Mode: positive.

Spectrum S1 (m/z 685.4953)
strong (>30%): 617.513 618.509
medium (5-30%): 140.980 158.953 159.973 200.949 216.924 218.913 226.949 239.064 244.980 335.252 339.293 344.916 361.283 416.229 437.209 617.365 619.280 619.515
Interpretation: Likely siloxane background ion. A better scan would help confirm this. RT = 627 s

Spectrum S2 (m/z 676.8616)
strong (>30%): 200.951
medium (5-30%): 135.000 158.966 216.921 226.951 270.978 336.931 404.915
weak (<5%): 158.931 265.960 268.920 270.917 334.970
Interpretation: Likely inorganic or metal-containing ion. RT = 630 s

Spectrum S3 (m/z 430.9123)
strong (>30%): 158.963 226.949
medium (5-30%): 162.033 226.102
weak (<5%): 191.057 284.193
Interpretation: Probably not a sample metabolite as such: salt cluster ion, C6O6F9Na4+. RT = 618 s

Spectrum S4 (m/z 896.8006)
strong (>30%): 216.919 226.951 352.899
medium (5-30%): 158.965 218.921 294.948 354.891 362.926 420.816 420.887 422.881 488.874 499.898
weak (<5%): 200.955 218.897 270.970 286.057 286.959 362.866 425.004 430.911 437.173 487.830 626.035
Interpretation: Probably not a sample metabolite as such: salt cluster ion, C12H12O24ClNa14+. RT = 634 s

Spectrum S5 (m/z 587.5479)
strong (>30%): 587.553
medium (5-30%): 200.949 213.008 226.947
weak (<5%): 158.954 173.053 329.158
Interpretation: Likely inorganic or metal-containing ion. A better scan would help confirm this. RT = 635 s

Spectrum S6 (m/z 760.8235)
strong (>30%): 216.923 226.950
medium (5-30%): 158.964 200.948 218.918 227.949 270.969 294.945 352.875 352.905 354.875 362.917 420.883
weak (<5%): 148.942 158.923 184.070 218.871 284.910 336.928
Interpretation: Probably not a sample metabolite as such: salt cluster ion, C10H10O20ClNa12+. RT = 632 s

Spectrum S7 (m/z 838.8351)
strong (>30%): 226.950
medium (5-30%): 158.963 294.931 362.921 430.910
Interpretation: Probably not a sample metabolite as such: salt cluster ion, C12H8O20F6Na11+. RT = 625 s

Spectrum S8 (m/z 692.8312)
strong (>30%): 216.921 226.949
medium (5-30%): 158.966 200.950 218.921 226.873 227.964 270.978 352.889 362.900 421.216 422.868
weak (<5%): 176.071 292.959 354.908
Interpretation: Likely inorganic or metal-containing ion. RT = 637 s

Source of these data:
Source given for the study: animalia
MS platform: maXis
Preparation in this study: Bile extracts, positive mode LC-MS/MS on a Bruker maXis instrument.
Method: positive mode LC-MS/MS, maXis
Material: bile
Dataset: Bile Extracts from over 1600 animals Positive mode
